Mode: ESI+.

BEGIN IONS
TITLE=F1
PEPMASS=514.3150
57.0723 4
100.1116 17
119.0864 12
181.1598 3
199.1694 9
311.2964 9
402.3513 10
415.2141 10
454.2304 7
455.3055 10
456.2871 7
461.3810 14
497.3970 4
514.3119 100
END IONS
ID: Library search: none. Formula: undetermined. Low-mass fragments fit 119.0864 C9H11+, 100.1116 C6H14N+. Retention time: 2.9 min.

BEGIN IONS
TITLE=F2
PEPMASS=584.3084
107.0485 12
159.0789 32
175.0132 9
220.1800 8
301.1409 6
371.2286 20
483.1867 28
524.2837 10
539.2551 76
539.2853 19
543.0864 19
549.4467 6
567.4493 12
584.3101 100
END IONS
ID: Tentative composition C30H42N5O7+. This spectrum alone may not be enough to confirm it. (p = 0.55). Retention time: 3.0 min.

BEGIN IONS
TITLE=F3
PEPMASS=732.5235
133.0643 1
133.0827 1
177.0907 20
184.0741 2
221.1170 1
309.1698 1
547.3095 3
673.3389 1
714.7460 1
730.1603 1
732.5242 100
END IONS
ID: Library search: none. Tentative formulas, best first: C39H74NO11+ 0.24. Retention time: 3.1 min.

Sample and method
Preparation in this study: Serum lipid extraction.
Method: LC-QTOF positive mode
Run type: pooled QC
Title: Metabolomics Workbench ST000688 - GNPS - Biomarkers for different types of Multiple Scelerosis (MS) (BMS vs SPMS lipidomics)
